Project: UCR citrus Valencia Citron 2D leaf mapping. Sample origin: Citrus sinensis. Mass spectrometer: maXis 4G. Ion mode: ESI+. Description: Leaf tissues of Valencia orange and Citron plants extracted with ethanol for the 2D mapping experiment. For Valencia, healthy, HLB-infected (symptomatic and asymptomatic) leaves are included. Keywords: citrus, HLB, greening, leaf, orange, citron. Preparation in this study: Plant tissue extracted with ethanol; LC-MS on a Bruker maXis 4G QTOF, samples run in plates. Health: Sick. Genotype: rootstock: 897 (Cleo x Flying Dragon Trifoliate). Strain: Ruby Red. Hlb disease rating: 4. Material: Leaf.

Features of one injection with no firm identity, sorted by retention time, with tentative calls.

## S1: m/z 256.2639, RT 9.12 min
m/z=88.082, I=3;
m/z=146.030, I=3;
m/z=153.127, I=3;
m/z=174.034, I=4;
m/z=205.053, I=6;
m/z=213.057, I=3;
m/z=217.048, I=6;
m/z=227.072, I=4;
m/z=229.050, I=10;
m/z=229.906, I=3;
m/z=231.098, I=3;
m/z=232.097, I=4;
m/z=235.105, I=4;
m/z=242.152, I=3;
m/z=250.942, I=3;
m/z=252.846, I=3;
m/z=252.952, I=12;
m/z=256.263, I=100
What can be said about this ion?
Tentative composition C16H34NO+. This scan alone may not settle the call.

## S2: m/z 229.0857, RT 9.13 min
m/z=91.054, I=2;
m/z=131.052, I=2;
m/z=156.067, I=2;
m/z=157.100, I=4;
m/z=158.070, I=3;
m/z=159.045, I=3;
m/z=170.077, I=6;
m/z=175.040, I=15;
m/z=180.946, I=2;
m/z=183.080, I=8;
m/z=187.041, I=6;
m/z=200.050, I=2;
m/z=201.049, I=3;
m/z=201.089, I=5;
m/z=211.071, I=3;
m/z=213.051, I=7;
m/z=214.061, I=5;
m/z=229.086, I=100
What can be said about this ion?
The ion is C14H13O3+.

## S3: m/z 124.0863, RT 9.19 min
m/z=82.066, I=5 [C5H8N+ (loss of CH2N2)];
m/z=84.926, I=3;
m/z=124.087, I=100 [C6H10N3+ (precursor)]
Identity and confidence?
C6H10N3+; most likely C6H9N3 as [M+H]+. No structure assigned.
Ranked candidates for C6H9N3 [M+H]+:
  2-amino-4,6-dimethylpyrimidine, Cc1cc(C)nc(N)n1 (0.15)
  something else (0.85)

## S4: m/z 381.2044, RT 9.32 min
m/z=125.128, I=5;
m/z=215.034, I=11 [C12H7O4+ (loss of C12H22)];
m/z=215.069, I=9 [C13H11O3+ (loss of C11H18O)];
m/z=229.051, I=13 [C13H9O4+ (loss of C11H20)];
m/z=229.089, I=9;
m/z=257.076, I=20;
m/z=271.102, I=15;
m/z=272.101, I=10;
m/z=313.142, I=100 [C19H21O4+ (loss of C5H8)];
m/z=314.142, I=6;
m/z=314.169, I=6;
m/z=338.903, I=5;
m/z=348.098, I=7;
m/z=350.262, I=7;
m/z=351.656, I=6;
m/z=359.236, I=6;
m/z=360.251, I=7;
m/z=381.206, I=18
Which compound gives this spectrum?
C24H29O4+; most likely C24H28O4 as [M+H]+. No structure assigned. Likely class: Coumarins and derivatives. This scan alone may not settle the call.
Ranked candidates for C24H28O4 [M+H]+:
  Ponfolin, C=CC(C)(C)Oc1c2c(c(C(C)(C)C=C)c3oc(=O)ccc13)OC(C)(C)C=C2 (0.39)
  Clausarin, C=CC(C)(C)c1cc2c(O)c3c(c(C(C)(C)C=C)c2oc1=O)OC(C)(C)C=C3 (0.05)
  something else (0.56)

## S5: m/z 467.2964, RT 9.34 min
m/z=109.106, I=2;
m/z=115.956, I=2;
m/z=189.045, I=1;
m/z=227.090, I=16;
m/z=241.216, I=16 [C15H29O2+];
m/z=242.225, I=2;
m/z=255.829, I=2;
m/z=313.209, I=1;
m/z=318.889, I=1;
m/z=331.219, I=3;
m/z=350.257, I=2;
m/z=354.875, I=3;
m/z=380.880, I=2;
m/z=419.484, I=2;
m/z=447.900, I=2;
m/z=465.233, I=2;
m/z=465.323, I=2;
m/z=467.297, I=100 [C24H44NaO7+ (precursor)]
Annotation?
Tentative composition C24H44NaO7+. This ion alone may not settle the call.

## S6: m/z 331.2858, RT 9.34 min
m/z=75.042, I=10;
m/z=83.050, I=12 [C5H7O+];
m/z=97.104, I=13;
m/z=111.110, I=10;
m/z=149.056, I=11;
m/z=197.078, I=12;
m/z=221.224, I=22 [C16H29+ (loss of C3H10O4)];
m/z=239.235, I=83 [C16H31O+ (loss of C3H8O3)];
m/z=240.218, I=15;
m/z=244.849, I=11;
m/z=279.866, I=13;
m/z=287.136, I=11;
m/z=308.165, I=13;
m/z=308.900, I=18;
m/z=313.271, I=100 [C19H37O3+ (loss of H2O)];
m/z=314.276, I=25;
m/z=329.171, I=16;
m/z=331.285, I=15 [C19H39O4+ (precursor)]
Which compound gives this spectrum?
C19H39O4+; most likely C19H38O4 as [M+H]+. No structure assigned.

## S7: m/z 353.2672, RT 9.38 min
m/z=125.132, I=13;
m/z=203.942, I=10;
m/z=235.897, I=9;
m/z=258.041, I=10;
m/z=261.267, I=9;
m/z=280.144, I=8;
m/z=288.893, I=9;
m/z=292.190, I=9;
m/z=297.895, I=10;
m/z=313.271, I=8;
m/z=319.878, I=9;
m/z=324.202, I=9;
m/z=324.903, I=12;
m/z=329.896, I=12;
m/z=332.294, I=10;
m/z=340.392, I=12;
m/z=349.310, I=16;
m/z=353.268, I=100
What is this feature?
The ion is C19H38NaO4+. This ion alone may not settle the call.

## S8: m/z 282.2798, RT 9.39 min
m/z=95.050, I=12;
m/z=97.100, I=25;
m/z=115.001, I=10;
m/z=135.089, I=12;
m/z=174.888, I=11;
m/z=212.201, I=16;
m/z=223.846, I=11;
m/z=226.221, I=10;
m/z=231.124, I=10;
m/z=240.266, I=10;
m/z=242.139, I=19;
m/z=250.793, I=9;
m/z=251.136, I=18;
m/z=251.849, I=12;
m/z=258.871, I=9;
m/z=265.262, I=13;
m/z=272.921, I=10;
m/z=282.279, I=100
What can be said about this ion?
Tentative composition C18H36NO+. Some main peaks are unassigned, so the spectrum may be mixed.

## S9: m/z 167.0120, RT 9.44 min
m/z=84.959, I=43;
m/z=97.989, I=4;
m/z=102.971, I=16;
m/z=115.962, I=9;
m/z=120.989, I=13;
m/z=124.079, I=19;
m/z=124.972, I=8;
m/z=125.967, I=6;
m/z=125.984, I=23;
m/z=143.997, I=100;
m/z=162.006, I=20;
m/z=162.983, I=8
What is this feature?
Probably not a sample metabolite as such: calcium adduct ion, CaC5H7N2O2+.

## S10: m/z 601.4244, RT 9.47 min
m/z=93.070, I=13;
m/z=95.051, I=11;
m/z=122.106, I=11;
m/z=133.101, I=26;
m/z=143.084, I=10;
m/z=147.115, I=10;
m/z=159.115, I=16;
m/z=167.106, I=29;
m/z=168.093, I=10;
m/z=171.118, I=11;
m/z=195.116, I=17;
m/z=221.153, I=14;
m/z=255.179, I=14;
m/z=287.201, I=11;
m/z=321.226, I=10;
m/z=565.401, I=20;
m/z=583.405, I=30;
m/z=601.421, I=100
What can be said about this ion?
Tentative composition C40H57O4+. This scan alone may not settle the call.

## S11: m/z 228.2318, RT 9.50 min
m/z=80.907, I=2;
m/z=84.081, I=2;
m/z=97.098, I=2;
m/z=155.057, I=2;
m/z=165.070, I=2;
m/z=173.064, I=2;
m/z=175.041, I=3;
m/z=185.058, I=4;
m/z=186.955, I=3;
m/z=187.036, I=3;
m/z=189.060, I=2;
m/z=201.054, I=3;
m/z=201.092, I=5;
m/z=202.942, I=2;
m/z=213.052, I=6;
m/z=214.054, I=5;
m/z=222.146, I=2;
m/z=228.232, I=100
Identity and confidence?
Tentative composition C14H30NO+. This scan alone may not settle the call.

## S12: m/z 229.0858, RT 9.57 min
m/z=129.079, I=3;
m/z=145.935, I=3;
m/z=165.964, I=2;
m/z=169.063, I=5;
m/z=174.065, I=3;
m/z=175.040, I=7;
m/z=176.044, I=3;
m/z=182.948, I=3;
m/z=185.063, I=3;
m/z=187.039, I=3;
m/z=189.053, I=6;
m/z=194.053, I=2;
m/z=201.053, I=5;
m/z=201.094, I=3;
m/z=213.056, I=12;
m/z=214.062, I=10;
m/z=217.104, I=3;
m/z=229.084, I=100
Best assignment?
The ion is C14H13O3+.

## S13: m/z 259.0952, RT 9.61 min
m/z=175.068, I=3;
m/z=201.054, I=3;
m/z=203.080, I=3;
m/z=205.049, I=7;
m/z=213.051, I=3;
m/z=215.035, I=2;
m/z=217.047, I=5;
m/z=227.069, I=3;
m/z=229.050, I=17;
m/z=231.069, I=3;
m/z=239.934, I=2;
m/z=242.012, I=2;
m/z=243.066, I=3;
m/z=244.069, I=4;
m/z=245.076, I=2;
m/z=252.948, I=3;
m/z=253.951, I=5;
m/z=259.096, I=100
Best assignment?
Tentative composition C15H15O4+.

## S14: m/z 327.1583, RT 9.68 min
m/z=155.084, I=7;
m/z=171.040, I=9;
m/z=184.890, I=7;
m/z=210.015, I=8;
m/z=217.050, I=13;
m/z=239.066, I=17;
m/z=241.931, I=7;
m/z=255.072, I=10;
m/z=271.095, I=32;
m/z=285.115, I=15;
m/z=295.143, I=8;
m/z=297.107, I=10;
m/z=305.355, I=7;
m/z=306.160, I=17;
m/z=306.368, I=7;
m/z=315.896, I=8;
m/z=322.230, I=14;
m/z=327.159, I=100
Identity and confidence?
The ion is C20H23O4+. This scan alone may not settle the call.

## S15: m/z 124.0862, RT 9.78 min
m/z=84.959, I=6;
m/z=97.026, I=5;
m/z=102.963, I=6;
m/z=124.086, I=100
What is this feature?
Tentative composition C6H10N3+.

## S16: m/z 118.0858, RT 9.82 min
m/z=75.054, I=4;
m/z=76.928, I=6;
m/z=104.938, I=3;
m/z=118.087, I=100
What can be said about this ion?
The ion is C5H12NO2+. This scan alone may not settle the call.

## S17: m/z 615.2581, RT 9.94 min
m/z=331.739, I=8;
m/z=360.982, I=7;
m/z=460.330, I=9;
m/z=483.790, I=6;
m/z=487.288, I=6 [C33H35N4+ (loss of C2HNaO5)];
m/z=489.804, I=9;
m/z=508.240, I=8 [C33H31N3NaO+ (loss of C2H5NO4)];
m/z=510.215, I=6;
m/z=511.202, I=9;
m/z=529.741, I=6;
m/z=539.242, I=100;
m/z=540.245, I=36;
m/z=541.244, I=7;
m/z=583.227, I=8 [C34H32N4NaO4+ (loss of CH4O)];
m/z=599.204, I=7;
m/z=612.911, I=18;
m/z=613.332, I=7;
m/z=615.254, I=35 [C35H36N4NaO5+ (precursor)]
Which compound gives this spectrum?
Tentative composition C35H36N4NaO5+. This ion alone may not settle the call.

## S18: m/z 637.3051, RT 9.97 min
m/z=147.118, I=5 [C11H15+];
m/z=283.182, I=4 [C18H23N2O+];
m/z=299.107, I=3;
m/z=307.014, I=4;
m/z=337.021, I=24;
m/z=338.035, I=3;
m/z=341.320, I=3;
m/z=349.135, I=4;
m/z=393.090, I=10 [C10H18N4NaO11+];
m/z=469.112, I=4 [C11H22N6NaO13+ (loss of C12H24)];
m/z=525.180, I=8 [C15H30N6NaO13+ (loss of C8H16)];
m/z=526.179, I=3;
m/z=564.774, I=5;
m/z=581.239, I=45 [C19H38N6NaO13+ (loss of C4H8)];
m/z=582.242, I=9;
m/z=634.737, I=4;
m/z=635.274, I=3;
m/z=637.304, I=100 [C23H46N6NaO13+ (precursor)]
Which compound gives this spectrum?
Tentative composition C23H46N6NaO13+.
Ranked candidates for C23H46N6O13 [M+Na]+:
  Neomycin, NCC1OC(OC2C(CO)OC(OC3C(O)C(N)CC(N)C3OC3OC(CN)C(O)C(O)C3N)C2O)C(N)C(O)C1O (0.10)
  something else (0.90)

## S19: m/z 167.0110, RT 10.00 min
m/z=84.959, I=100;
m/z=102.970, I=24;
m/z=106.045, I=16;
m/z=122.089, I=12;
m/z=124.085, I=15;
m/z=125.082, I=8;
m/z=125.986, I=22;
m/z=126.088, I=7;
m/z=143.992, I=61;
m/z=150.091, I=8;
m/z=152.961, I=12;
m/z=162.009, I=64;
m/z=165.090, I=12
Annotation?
Probably not a sample metabolite as such: calcium adduct ion, CaC5H7N2O2+.

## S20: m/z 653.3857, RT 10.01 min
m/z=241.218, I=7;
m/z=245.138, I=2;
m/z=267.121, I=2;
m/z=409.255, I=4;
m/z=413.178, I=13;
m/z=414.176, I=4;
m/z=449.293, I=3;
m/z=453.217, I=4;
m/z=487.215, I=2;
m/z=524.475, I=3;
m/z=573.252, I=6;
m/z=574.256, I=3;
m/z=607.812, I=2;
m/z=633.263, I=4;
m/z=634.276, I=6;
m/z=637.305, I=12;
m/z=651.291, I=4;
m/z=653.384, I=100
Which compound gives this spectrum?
Tentative composition C33H58NaO11+. This scan alone may not settle the call.

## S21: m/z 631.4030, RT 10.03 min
m/z=111.039, I=6;
m/z=169.086, I=22 [C9H13O3+];
m/z=187.098, I=8 [C9H15O4+];
m/z=215.030, I=5;
m/z=227.130, I=8;
m/z=241.166, I=5;
m/z=241.217, I=100 [C15H29O2+];
m/z=242.217, I=7;
m/z=245.134, I=29 [C19H17+];
m/z=246.151, I=5;
m/z=373.186, I=9 [C18H29O8+];
m/z=374.181, I=8;
m/z=427.307, I=17 [C24H43O6+];
m/z=428.309, I=7;
m/z=431.226, I=11 [C21H35O9+];
m/z=613.350, I=7;
m/z=613.398, I=24 [C33H57O10+ (loss of H2O)];
m/z=614.414, I=8
Best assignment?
C33H59O11+; most likely C33H58O11 as [M+H]+. No structure assigned. This ion alone may not settle the call.

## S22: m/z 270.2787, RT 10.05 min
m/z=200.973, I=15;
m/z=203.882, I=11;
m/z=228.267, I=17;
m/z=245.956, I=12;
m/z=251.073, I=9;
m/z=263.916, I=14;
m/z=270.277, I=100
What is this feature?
Tentative composition C17H36NO+.

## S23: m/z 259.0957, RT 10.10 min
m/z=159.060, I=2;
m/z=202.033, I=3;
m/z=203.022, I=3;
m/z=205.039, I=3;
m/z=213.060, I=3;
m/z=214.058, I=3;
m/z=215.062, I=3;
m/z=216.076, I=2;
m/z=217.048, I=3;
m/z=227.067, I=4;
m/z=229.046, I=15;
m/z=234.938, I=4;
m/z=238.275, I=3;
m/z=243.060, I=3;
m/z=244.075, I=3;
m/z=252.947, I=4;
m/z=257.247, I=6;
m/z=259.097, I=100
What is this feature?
Tentative composition C15H15O4+.

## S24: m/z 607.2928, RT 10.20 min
m/z=433.202, I=2;
m/z=433.241, I=2;
m/z=434.242, I=1 [C26H32N3O3+ (loss of C10H7NO2)];
m/z=447.224, I=6 [C27H31N2O4+ (loss of C9H8N2O)];
m/z=448.219, I=2 [C26H30N3O4+ (loss of C10H9NO)];
m/z=460.224, I=2;
m/z=461.217, I=2 [C26H29N4O4+ (loss of C10H10O)];
m/z=461.272, I=2;
m/z=462.243, I=1 [C32H32NO2+ (loss of C4H7N3O3)];
m/z=473.199, I=2;
m/z=489.259, I=2;
m/z=505.219, I=2 [C31H29N4O3+ (loss of C5H10O2)];
m/z=506.233, I=2 [C33H32NO4+ (loss of C3H7N3O)];
m/z=519.239, I=2 [C32H31N4O3+ (loss of C4H8O2)];
m/z=533.255, I=10 [C33H33N4O3+ (loss of C3H6O2)];
m/z=535.271, I=10 [C33H35N4O3+ (loss of C3H4O2)];
m/z=536.268, I=2;
m/z=607.289, I=100 [C36H39N4O5+ (precursor)]
What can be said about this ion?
C36H39N4O5+; most likely C36H38N4O5 as [M+H]+. No structure assigned. This scan alone may not settle the call.

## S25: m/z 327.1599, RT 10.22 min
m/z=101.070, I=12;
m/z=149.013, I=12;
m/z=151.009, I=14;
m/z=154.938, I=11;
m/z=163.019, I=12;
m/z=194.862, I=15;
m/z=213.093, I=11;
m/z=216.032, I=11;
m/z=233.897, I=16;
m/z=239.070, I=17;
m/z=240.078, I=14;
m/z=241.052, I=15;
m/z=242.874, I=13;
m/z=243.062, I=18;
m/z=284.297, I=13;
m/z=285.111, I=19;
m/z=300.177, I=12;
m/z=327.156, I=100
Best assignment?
The ion is C20H23O4+. Some main peaks are unassigned, so the spectrum may be mixed.
